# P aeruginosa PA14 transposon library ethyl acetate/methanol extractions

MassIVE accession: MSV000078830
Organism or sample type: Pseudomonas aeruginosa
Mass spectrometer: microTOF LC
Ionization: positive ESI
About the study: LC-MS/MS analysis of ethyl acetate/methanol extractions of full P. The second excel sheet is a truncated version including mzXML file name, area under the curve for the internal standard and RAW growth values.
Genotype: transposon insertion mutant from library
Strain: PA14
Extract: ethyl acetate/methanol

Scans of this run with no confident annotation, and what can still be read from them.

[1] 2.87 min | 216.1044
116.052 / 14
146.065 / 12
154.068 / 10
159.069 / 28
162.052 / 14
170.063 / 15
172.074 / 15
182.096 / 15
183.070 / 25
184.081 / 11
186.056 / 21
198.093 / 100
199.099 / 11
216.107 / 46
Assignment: Tentative composition C13H14NO2+. Estimated probability 0.59.
Fragment ions: 198.093: C13H12NO+ (loss of H2O); 186.056: C11H8NO2+ (loss of C2H6); 172.074: C11H10NO+ (loss of C2H4O)

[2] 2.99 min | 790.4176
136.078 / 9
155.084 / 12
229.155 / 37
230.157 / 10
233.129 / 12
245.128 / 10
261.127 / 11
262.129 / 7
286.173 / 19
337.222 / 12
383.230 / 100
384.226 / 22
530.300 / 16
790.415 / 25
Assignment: [M+H]+ of C41H55N7O9; a weak lead is CCC(C)C(NC(=O)C1CCCN1C(=O)CNC(=O)C1CCCN1C(=O)C(Cc1ccccc1)NC(=O)C1CCCN1C(=O)C(N)Cc1ccc(O)cc1)C(=O)O or something close to it. Estimated probability 0.68.
Fragment ions: 790.415: C41H56N7O9+ (precursor); 286.173: C8H24N5O6+; 261.127: C19H17O+; 245.128: C14H17N2O2+; 233.129: C13H17N2O2+; 229.155: C11H21N2O3+; 155.084: C12H11+; 136.078: C8H10NO+
Ranked candidates for C41H55N7O9 [M+H]+: CCC(C)C(NC(=O)C1CCCN1C(=O)CNC(=O)C1CCCN1C(=O)C(Cc1ccccc1)NC(=O)C1CCCN1C(=O)C(N)Cc1ccc(O)cc1)C(=O)O (0.68); not listed (0.32)

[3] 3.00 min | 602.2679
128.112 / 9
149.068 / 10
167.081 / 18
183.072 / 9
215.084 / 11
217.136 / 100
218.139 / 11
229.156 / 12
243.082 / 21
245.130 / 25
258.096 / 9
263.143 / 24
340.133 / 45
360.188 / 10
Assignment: Likely formula C29H39N5O7S ([M+H]+, ion C29H40N5O7S+). This scan alone may not settle the call. Estimated probability 0.87.
Fragment ions: 229.156: C11H21N2O3+; 167.081: C8H11N2O2+
Ranked candidates for C29H39N5O7S [M+H]+: CSCCC(NC(=O)C1CCC(=O)N1)C(=O)N1CCCC1C(=O)NC(Cc1ccccc1)C(=O)N1CCCC1C(=O)O (in silico) (0.18); not listed (0.82)

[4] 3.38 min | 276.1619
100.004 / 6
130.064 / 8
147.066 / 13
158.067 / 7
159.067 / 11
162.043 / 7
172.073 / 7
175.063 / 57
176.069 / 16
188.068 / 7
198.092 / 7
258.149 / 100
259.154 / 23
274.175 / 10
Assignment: Tentative composition C16H22NO3+. Estimated probability 0.88.
Fragment ions: 258.149: C16H20NO2+ (loss of H2O); 198.092: C13H12NO+ (loss of C3H10O2); 176.069: C10H10NO2+; 130.064: C9H8N+; 100.004: C3H2NO3+
Ranked candidates for C16H21NO3 [M+H]+: Annotine, CC12CC34C5CCCN3CC=CC4(O)C1CC5OC2=O (0.08); 3-cyclohexyl-3-hydroxy-5-methoxy-7-methyl-1H-indol-2-one, COc1cc(C)c2c(c1)C(O)(C1CCCCC1)C(=O)N2 (0.03); not listed (0.89)

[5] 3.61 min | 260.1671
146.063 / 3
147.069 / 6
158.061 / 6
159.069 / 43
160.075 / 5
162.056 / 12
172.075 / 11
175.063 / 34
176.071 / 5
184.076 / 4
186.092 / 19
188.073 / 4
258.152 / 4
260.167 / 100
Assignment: Reads as calcium adduct ion (CaC15H26N+). Estimated probability 0.70.

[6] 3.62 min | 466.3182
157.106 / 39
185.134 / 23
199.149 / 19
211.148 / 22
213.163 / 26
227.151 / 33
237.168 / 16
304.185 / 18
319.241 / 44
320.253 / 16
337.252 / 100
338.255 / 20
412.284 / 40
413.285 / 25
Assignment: [M+H]+ of C26H43NO6, probably glycocholic acid, CC(CCC(=O)NCC(=O)O)C1CCC2C3C(O)CC4CC(O)CCC4(C)C3CC(O)C12C. Likely class: Steroids and steroid derivatives. Estimated probability 0.78.
Fragment ions: 413.285: C23H41O6+ (loss of C3H3N); 412.284: C26H38NO3+ (loss of 3 H2O); 337.252: C24H33O+; 319.241: C24H31+; 237.168: C11H25O5+; 213.163: C16H21+; 211.148: C16H19+; 199.149: C15H19+; 185.134: C14H17+
Ranked candidates for C26H43NO6 [M+H]+: glycocholic acid, CC(CCC(=O)NCC(=O)O)C1CCC2C3C(O)CC4CC(O)CCC4(C)C3CC(O)C12C (0.78); CC(CCC(=O)NCC(=O)O)C1CCC2C3(O)CCC4CC(O)CCC4(C)C3CC(O)C12C (0.08); not listed (0.14)

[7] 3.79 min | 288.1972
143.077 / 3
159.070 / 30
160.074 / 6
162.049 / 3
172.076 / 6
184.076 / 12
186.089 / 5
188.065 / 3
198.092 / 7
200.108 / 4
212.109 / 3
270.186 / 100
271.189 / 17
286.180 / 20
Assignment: Tentative composition C18H26NO2+. This scan alone may not settle the call. Estimated probability 0.85.
Fragment ions: 270.186: C18H24NO+ (loss of H2O); 186.089: C12H12NO+; 172.076: C11H10NO+

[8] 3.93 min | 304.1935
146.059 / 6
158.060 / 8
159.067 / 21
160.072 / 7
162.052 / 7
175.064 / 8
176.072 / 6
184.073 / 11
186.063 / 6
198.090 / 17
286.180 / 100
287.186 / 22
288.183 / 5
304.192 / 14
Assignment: Tentative composition C18H26NO3+. Estimated probability 0.61.
Fragment ions: 304.192: C18H26NO3+ (precursor); 286.180: C18H24NO2+ (loss of H2O); 176.072: C10H10NO2+; 158.060: C10H8NO+; 146.059: C9H8NO+

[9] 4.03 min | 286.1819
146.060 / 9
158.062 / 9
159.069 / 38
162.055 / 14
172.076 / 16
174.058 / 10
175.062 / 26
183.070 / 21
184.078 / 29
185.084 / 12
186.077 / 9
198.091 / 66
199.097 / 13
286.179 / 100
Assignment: [M+H]+ of C18H23NO2; best candidate, uncertain: 1-hydroxy-2-(non-1-en-1-yl)quinolin-4-one, CCCCCCCC=Cc1cc(=O)c2ccccc2n1O. Likely class: Quinolines and derivatives. Estimated probability 0.56.
Fragment ions: 286.179: C18H24NO2+ (precursor); 198.091: C13H12NO+ (loss of C5H12O); 184.078: C12H10NO+; 172.076: C11H10NO+; 162.055: C9H8NO2+; 158.062: C10H8NO+; 146.060: C9H8NO+
Ranked candidates for C18H23NO2 [M+H]+: 1-hydroxy-2-(non-1-en-1-yl)quinolin-4-one, CCCCCCCC=Cc1cc(=O)c2ccccc2n1O (0.56); CCCCCC=CCc1c(C)c(O)c2ccccc2[n+]1[O-] (0.17); not listed (0.27)

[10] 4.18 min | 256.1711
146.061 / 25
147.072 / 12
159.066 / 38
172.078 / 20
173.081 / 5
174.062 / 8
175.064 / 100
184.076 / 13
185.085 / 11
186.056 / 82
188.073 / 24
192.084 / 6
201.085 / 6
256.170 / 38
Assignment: Reads as calcium adduct ion (CaC13H28O2+). Estimated probability 0.89.

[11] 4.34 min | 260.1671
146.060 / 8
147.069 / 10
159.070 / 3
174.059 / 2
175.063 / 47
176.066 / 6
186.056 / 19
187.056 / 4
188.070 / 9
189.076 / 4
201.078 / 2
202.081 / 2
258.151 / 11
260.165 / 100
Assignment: [M+H]+ of C16H21NO2; best candidate, uncertain: 2-heptyl-3-hydroxy-4(1H)-Quinolone, CCCCCCCc1nc2ccccc2c(O)c1O. Estimated probability 0.52.
Fragment ions: 260.165: C16H22NO2+ (precursor); 188.070: C11H10NO2+ (loss of C5H12); 146.060: C9H8NO+
Ranked candidates for C16H21NO2 [M+H]+: 2-heptyl-3-hydroxy-4(1H)-Quinolone, CCCCCCCc1nc2ccccc2c(O)c1O (0.52); not listed (0.48)

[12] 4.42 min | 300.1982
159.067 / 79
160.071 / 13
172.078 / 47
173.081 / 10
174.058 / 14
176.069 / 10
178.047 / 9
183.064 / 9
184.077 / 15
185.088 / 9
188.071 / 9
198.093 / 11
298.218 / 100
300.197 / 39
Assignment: Reads as calcium adduct ion (CaC18H30N+). Estimated probability 0.54.

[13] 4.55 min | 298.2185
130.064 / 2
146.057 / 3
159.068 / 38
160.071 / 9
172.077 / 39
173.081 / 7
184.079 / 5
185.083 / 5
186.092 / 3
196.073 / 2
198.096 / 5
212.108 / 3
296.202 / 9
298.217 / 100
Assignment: [M+H]+ of C20H27NO; a weak lead is CCCCCCCCC=CCc1cc(=O)c2ccccc2[nH]1 or something close to it. Likely class: Quinolines and derivatives. Estimated probability 0.51.
Fragment ions: 298.217: C20H28NO+ (precursor); 212.108: C14H14NO+ (loss of C6H14); 186.092: C12H12NO+; 172.077: C11H10NO+; 130.064: C9H8N+
Ranked candidates for C20H27NO [M+H]+: CCCCCCCCC=CCc1cc(=O)c2ccccc2[nH]1 (0.51); 2-[(E)-dec-1-enyl]-1-methylquinolin-4-one, CCCCCCCCC=Cc1cc(=O)c2ccccc2n1C (0.06); 2-octyl-1-prop-1-enylquinolin-4-one, CC=Cn1c(CCCCCCCC)cc(=O)c2ccccc21 (0.04); not listed (0.39)

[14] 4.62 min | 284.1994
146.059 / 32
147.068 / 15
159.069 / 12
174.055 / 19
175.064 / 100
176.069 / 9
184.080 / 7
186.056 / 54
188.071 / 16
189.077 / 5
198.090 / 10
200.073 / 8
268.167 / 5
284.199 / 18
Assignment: Reads as calcium adduct ion (CaC13H30N3O+). Estimated probability 0.91.

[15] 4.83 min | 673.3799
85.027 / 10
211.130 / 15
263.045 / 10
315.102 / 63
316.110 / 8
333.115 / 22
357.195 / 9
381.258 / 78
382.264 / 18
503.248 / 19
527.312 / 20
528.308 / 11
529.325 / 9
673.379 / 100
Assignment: [M+Na]+ of C32H58O13; a weak lead is Rha-Rha-C10-C10, CCCCCCCC(CC(=O)O)OC(=O)CC(CCCCCCC)OC1OC(C)C(O)C(O)C1OC1OC(C)C(O)C(O)C1O or something close to it. Likely class: Fatty Acyls. Estimated probability 0.60.
Fragment ions: 673.379: C32H58NaO13+ (precursor); 529.325: C24H49O12+; 381.258: C20H38NaO5+; 357.195: C18H29O7+; 211.130: C10H20NaO3+
Ranked candidates for C32H58O13 [M+Na]+: Rha-Rha-C10-C10, CCCCCCCC(CC(=O)O)OC(=O)CC(CCCCCCC)OC1OC(C)C(O)C(O)C1OC1OC(C)C(O)C(O)C1O (0.60); CCCCCCCC(CC(=O)O)OC(=O)CC(CCCCCCC)OC1OC(C)C(O)C(OC2OC(C)C(O)C(O)C2O)C1O (0.06); CCCCCCCC(CC(=O)O)OC(=O)CC(CCCCCCC)OC1(OC2OC(C)C(O)C(O)C2O)COC(C)C(O)C1O (0.05); CCCCCC(C)C(CC(=O)O)OC(=O)CC(OC1OC(C)C(O)C(O)C1OC1OC(C)C(O)C(O)C1O)C(C)CCCCC (0.04); not listed (0.25)

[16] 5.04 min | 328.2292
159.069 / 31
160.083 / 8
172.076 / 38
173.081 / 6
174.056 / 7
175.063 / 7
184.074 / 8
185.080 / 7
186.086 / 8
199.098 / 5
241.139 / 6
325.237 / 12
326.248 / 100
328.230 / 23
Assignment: Likely formula C21H29NO2 ([M+H]+, ion C21H30NO2+).

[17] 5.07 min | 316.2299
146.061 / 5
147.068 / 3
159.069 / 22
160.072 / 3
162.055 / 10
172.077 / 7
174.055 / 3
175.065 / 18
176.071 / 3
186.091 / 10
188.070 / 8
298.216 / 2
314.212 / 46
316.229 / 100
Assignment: Likely formula C20H29NO2 ([M+H]+, ion C20H30NO2+).

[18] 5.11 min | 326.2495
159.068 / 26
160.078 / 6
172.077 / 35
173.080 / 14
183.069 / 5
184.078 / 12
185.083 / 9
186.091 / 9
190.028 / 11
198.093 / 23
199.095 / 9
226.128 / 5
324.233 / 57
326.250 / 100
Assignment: Likely formula C22H31NO ([M+H]+, ion C22H32NO+).

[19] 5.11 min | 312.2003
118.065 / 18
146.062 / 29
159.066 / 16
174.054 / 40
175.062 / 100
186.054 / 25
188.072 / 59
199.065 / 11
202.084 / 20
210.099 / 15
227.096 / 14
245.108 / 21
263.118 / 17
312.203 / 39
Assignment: Reads as calcium adduct ion (CaC16H34NS+). Estimated probability 0.58.

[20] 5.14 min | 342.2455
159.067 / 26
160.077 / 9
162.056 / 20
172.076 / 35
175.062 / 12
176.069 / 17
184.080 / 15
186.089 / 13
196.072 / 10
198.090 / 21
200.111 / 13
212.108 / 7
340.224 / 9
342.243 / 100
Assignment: Tentative composition C22H32NO2+. Estimated probability 0.80.
Fragment ions: 342.243: C22H32NO2+ (precursor); 212.108: C14H14NO+; 198.090: C13H12NO+; 186.089: C12H12NO+; 176.069: C10H10NO2+; 172.076: C11H10NO+; 162.056: C9H8NO2+; 160.077: C10H10NO+

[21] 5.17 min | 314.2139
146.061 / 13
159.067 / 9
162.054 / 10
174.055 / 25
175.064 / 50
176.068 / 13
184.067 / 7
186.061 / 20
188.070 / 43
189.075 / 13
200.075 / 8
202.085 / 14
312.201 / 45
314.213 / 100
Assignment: Reads as metal adduct ion. Estimated probability 0.77.

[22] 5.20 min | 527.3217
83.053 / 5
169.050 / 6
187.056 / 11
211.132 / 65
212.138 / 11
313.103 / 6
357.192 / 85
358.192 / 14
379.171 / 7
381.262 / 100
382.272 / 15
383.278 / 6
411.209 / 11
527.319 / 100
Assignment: [M+Na]+ of C26H48O9; probably Rha-C10-C10, CCCCCCCC(CC(=O)O)OC(=O)CC(CCCCCCC)OC1OC(C)C(O)C(O)C1O or a near isomer. Likely class: Fatty Acyls. Estimated probability 0.77.
Fragment ions: 527.319: C26H48NaO9+ (precursor); 169.050: C8H9O4+
Ranked candidates for C26H48O9 [M+Na]+: Rha-C10-C10, CCCCCCCC(CC(=O)O)OC(=O)CC(CCCCCCC)OC1OC(C)C(O)C(O)C1O (0.77); not listed (0.23)

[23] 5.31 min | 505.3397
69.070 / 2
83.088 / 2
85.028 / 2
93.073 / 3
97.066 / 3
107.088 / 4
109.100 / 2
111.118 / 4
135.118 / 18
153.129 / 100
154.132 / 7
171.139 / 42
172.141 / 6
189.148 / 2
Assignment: [M+H]+ of C26H48O9; probably Rha-C10-C10, CCCCCCCC(CC(=O)O)OC(=O)CC(CCCCCCC)OC1OC(C)C(O)C(O)C1O or a near isomer. Likely class: Fatty Acyls. Estimated probability 0.80.
Fragment ions: 171.139: C10H19O2+; 153.129: C10H17O+; 135.118: C10H15+; 111.118: C8H15+
Ranked candidates for C26H48O9 [M+H]+: Rha-C10-C10, CCCCCCCC(CC(=O)O)OC(=O)CC(CCCCCCC)OC1OC(C)C(O)C(O)C1O (0.80); not listed (0.20)

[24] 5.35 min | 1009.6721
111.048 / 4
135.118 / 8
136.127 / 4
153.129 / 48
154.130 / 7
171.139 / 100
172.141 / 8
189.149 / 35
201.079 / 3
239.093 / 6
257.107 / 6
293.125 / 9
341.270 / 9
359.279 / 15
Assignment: [2M+H]+ of C26H48O9; a weak lead is Rha-C10-C10, CCCCCCCC(CC(=O)O)OC(=O)CC(CCCCCCC)OC1OC(C)C(O)C(O)C1O or something close to it. Likely class: Fatty Acyls. This ion alone may not settle the call. Estimated probability 0.64.
Fragment ions: 359.279: C20H39O5+; 341.270: C20H37O4+; 293.125: C12H21O8+; 239.093: C12H15O5+; 189.149: C10H21O3+; 171.139: C10H19O2+; 135.118: C10H15+

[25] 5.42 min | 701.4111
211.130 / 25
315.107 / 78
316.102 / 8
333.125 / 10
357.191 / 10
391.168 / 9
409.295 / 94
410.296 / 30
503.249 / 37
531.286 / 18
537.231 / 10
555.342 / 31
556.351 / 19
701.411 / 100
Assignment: Tentative composition C34H62NaO13+. This scan alone may not settle the call. Estimated probability 0.73.
Fragment ions: 701.411: C34H62NaO13+ (precursor); 555.342: C26H51O12+; 531.286: C26H43O11+; 211.130: C10H20NaO3+

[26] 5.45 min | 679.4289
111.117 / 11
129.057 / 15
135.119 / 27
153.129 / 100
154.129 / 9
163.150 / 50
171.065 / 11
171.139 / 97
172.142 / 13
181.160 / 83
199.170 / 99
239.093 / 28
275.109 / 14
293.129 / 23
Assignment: Ion formula C34H63O13+; adduct and structure open. Likely class: Fatty Acyls. Estimated probability 0.99.
Fragment ions: 293.129: C23H17+; 275.109: C19H15O2+; 239.093: C12H15O5+; 199.170: C12H23O2+; 181.160: C12H21O+; 171.139: C10H19O2+; 171.065: C8H11O4+; 163.150: C12H19+; 111.117: C8H15+

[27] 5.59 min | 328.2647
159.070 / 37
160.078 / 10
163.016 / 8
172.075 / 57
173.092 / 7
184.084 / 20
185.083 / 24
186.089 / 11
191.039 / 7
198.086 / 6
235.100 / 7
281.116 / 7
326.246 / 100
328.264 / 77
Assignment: Tentative composition C22H34NO+. This scan alone may not settle the call.

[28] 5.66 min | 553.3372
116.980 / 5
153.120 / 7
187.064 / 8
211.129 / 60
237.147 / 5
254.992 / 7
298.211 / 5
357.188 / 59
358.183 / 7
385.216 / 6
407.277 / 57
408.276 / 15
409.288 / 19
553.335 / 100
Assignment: Likely formula C28H50O9 ([M+Na]+, ion C28H50NaO9+). Likely class: Fatty Acyls. This scan alone may not settle the call. Estimated probability 0.89.
Fragment ions: 553.335: C28H50NaO9+ (precursor); 409.288: C22H42NaO5+; 407.277: C22H40NaO5+; 385.216: C18H34NaO7+; 211.129: C10H20NaO3+
Ranked candidates for C28H50O9 [M+Na]+: CCCCCCC=CCC(CC(=O)OC(CCCCCCC)CC(=O)O)OC1OC(C)C(O)C(O)C1O (0.16); CCCCCCCC=CC(CC(=O)O)OC(=O)CC(CCCCCCC)OC1OC(C)C(O)C(O)C1O (in silico) (0.05); not listed (0.79)

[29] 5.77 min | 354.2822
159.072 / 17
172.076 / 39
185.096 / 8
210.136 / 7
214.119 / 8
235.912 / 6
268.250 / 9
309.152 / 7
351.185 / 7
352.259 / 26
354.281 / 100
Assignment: Ion formula C24H36NO+; adduct and structure open. This scan alone may not settle the call.
